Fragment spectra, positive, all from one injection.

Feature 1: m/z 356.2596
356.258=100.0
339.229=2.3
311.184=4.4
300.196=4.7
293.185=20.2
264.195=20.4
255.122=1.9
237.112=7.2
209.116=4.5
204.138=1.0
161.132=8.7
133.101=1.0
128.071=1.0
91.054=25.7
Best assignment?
Ion formula probably C23H34NO2+. A better scan would help confirm this. Confidence 0.65. RT 4.2 min.
Peak formulas, by exact mass: 91.054: C7H7+ | 161.132: C12H17+ | 264.195: C16H26NO2+ | 300.196: C19H26NO2+ | 356.258: precursor
Possible structures for C23H34NO2 [M]+ (probability): CC(C)(C)c1ccc(OCCOCC[N+](C)(C)Cc2ccccc2)cc1, p=10% | other, p=90%

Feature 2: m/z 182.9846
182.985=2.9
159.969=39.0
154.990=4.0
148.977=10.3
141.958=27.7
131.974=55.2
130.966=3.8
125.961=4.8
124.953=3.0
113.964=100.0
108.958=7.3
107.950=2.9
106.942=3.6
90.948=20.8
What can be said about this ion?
Probably not a sample metabolite as such: iron adduct ion, FeC5H7N2O2+. Confidence 0.91. RT 4.2 min.

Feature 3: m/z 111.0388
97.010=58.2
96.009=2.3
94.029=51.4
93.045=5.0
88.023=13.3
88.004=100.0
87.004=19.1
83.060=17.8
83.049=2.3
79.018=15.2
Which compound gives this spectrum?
Formula: undetermined. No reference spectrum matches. RT 4.2 min.

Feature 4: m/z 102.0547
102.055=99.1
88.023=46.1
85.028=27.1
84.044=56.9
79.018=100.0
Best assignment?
Likely formula C4H7NO2 ([M+H]+, ion C4H8NO2+). RT 4.3 min.

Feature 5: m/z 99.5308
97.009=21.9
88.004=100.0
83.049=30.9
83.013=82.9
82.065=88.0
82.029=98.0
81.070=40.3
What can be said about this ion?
Formula: undetermined. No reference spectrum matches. RT 4.3 min.

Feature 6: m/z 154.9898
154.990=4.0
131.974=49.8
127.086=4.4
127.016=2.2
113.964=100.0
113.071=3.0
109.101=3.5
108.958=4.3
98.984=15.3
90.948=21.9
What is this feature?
Likely inorganic or metal-containing ion. Confidence 0.80. RT 4.3 min.

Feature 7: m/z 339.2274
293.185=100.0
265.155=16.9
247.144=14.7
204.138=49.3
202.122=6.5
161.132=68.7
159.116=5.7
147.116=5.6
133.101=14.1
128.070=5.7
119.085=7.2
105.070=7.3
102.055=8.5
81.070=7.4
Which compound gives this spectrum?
Likely formula C18H30N2O4 ([M+H]+, ion C18H31N2O4+). Confidence 0.72. RT 4.3 min.
Peak formulas, by exact mass: 81.070: C6H9+ | 102.055: C4H8NO2+ | 105.070: C8H9+ | 119.085: C9H11+ | 128.070: C6H10NO2+ | 133.101: C10H13+ | 147.116: C11H15+ | 159.116: C12H15+ | 161.132: C12H17+ | 204.138: C13H18NO+ | 265.155: C14H21N2O3+ | 293.185: C16H25N2O3+

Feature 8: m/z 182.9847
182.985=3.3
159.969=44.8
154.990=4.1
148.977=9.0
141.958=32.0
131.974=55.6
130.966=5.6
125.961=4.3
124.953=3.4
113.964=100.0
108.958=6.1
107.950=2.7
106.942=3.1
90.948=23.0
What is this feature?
Probably not a sample metabolite as such: iron adduct ion, FeC5H7N2O2+. Confidence 0.91. RT 4.3 min.

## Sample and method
Species: Homo sapiens
Mass spectrometer: Q Exactive
Extract: methanol-water (1:1)
Method: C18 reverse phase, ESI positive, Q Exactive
Material: tooth powder
Clinical group: no disease reported
Project: phase2 1000 teeth
